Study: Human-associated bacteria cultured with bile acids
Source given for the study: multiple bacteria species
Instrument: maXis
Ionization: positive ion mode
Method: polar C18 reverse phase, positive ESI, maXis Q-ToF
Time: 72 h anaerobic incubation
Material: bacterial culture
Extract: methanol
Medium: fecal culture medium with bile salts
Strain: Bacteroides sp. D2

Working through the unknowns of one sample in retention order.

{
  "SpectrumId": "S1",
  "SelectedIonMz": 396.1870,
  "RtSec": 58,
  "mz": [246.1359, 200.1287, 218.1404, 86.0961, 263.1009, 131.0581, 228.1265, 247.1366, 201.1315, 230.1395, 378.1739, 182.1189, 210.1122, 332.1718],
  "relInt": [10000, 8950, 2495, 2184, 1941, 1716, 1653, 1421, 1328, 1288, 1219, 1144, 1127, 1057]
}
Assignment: Likely formula C16H29NO10 ([M+H]+, ion C16H30NO10+).
Peaks:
- m/z 378.1739 C16H28NO9+ (H2O lost)
- m/z 332.1718 C15H26NO7+ (CH2O2 + H2O lost)
- m/z 230.1395 C11H20NO4+
- m/z 218.1404 C10H20NO4+
- m/z 210.1122 C11H16NO3+
- m/z 200.1287 C10H18NO3+
- m/z 182.1189 C10H16NO2+
- m/z 86.0961 C5H12N+

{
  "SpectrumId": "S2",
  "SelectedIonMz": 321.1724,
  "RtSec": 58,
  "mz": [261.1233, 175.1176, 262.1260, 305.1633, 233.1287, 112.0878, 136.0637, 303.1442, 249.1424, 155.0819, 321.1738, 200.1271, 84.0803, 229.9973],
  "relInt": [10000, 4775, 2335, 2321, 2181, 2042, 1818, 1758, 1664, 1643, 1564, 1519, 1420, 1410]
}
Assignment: Small ions: 84.0803 C5H10N+.

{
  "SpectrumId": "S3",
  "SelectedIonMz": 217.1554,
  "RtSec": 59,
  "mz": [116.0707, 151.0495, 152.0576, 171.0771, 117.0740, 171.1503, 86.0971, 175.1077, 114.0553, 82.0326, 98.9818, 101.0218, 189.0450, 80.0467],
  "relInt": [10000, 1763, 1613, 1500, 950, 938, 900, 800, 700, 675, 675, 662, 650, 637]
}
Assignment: Tentative composition C10H21N2O3+.
Peaks:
- m/z 175.1077 C7H15N2O3+ (C3H6 lost)
- m/z 171.1503 C9H19N2O+ (CH2O2 lost)
- m/z 116.0707 C5H10NO2+
- m/z 114.0553 C5H8NO2+
- m/z 86.0971 C5H12N+

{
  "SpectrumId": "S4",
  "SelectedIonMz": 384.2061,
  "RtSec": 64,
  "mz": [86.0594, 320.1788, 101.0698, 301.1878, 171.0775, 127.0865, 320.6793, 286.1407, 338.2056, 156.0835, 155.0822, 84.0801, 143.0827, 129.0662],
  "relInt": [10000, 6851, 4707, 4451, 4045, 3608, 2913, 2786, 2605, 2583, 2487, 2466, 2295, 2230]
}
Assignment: Small ions: 86.0594 C4H8NO+, 84.0801 C5H10N+. Possible markers: 84.0801 (lysine or pipecolate immonium).

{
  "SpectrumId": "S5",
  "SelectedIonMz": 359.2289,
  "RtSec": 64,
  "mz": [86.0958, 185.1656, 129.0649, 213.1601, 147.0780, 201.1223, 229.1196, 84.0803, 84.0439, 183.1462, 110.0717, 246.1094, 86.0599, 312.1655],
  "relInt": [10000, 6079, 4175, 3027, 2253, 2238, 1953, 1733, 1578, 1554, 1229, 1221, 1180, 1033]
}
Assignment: Tentative composition C16H31N4O5+.
Chance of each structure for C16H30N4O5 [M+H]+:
- Leu-Val-Gln, CC(C)CC(N)C(=O)NC(C(=O)NC(CCC(N)=O)C(=O)O)C(C)C, p=0.22
- Val-Leu-Gln, CC(C)CC(NC(=O)C(N)C(C)C)C(=O)NC(CCC(N)=O)C(=O)O, p=0.06
- Val-Ile-Gln, CCC(C)C(NC(=O)C(N)C(C)C)C(=O)NC(CCC(N)=O)C(=O)O, p=0.05
- Ile-Val-Gln, CCC(C)C(N)C(=O)NC(C(=O)NC(CCC(N)=O)C(=O)O)C(C)C, p=0.04
- none of these, p=0.63
Peaks:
- m/z 246.1094 C9H16N3O5+
- m/z 229.1196 C10H17N2O4+
- m/z 213.1601 C11H21N2O2+
- m/z 201.1223 C9H17N2O3+
- m/z 185.1656 C10H21N2O+
- m/z 129.0649 C5H9N2O2+
- m/z 110.0717 C5H8N3+
- m/z 86.0958 C5H12N+
- m/z 86.0599 C4H8NO+
- m/z 84.0803 C5H10N+
- m/z 84.0439 C4H6NO+

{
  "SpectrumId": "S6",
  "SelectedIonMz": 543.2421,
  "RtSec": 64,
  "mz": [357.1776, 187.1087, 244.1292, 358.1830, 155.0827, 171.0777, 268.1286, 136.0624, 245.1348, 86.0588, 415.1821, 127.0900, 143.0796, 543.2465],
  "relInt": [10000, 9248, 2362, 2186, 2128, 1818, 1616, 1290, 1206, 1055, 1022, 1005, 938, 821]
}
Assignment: Likely formula C22H34N6O10 ([M+H]+, ion C22H35N6O10+).
Peaks:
- m/z 543.2465 precursor
- m/z 415.1821 C17H27N4O8+
- m/z 268.1286 C12H18N3O4+
- m/z 245.1348 C8H17N6O3+
- m/z 244.1292 C10H18N3O4+
- m/z 187.1087 C8H15N2O3+
- m/z 171.0777 C7H11N2O3+
- m/z 155.0827 C7H11N2O2+
- m/z 136.0624 C5H6N5+

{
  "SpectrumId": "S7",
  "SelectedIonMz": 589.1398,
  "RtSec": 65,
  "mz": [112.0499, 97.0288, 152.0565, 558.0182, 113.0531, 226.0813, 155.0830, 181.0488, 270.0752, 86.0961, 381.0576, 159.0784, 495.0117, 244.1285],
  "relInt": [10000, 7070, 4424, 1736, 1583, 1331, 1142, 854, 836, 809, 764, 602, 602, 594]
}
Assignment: Likely formula C19H25N8O12P ([M+H]+, ion C19H26N8O12P+). Class: Pyrimidine nucleotides.
Chance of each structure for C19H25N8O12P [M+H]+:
- Nc1ccn(C2OC(COP(=O)(O)OC3C(CO)OC(n4cnc5c(=O)[nH]c(N)nc54)C3O)C(O)C2O)c(=O)n1, p=0.32
- Nc1ccn(C2OC(COP(=O)(O)OC3C(O)C(CO)OC3n3cnc4c(=O)[nH]c(N)nc43)C(O)C2O)c(=O)n1, p=0.19
- Nc1ccn(C2OC(CO)C(OP(=O)(O)OCC3OC(n4cnc5c(=O)[nH]c(N)nc54)C(O)C3O)C2O)c(=O)n1, p=0.13
- N=c1ccn(C2OC(CO)C(O)C2OP(=O)(O)OCC2OC(n3cnc4c(O)nc(=N)[nH]c43)C(O)C2O)c(O)n1, p=0.04
- Nc1ccn(C2OC(COP(=O)(O)OCC3OC(n4cnc5c(=O)[nH]c(N)nc54)C(O)C3O)C(O)C2O)c(=O)n1, p=0.03
- none of these, p=0.29
Peaks:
- m/z 155.0830 C5H16O3P+
- m/z 112.0499 C4H6N3O+
- m/z 97.0288 C5H5O2+
- m/z 86.0961 C5H12N+

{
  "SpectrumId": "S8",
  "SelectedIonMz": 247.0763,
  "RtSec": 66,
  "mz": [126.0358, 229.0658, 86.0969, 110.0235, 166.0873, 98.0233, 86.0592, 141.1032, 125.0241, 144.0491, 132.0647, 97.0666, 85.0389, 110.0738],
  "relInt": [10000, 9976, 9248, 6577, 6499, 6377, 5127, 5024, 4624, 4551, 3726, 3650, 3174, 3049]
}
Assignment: Tentative composition C9H15N2O4S+. This scan alone may not settle the call.
Peaks:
- m/z 229.0658 C9H13N2O3S+ (H2O lost)
- m/z 166.0873 C9H12NO2+ (H3NO2S lost)
- m/z 141.1032 C7H13N2O+
- m/z 132.0647 C5H10NO3+
- m/z 125.0241 C6H5O3+
- m/z 110.0235 C5H4NO2+
- m/z 98.0233 C4H4NO2+
- m/z 86.0969 C5H12N+
- m/z 86.0592 C4H8NO+
- m/z 85.0389 C3H5N2O+
